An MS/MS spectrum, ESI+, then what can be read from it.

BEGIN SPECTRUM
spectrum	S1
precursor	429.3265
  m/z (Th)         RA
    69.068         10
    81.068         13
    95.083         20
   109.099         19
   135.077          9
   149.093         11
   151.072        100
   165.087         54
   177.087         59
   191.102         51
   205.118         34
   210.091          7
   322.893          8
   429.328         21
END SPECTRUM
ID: Fragments with one fitting formula: 69.068 C5H9+. No formula scored well. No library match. Retention time: 8.5 min.

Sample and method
Sample origin: Mus musculus
Acquired on: Q Exactive
Title: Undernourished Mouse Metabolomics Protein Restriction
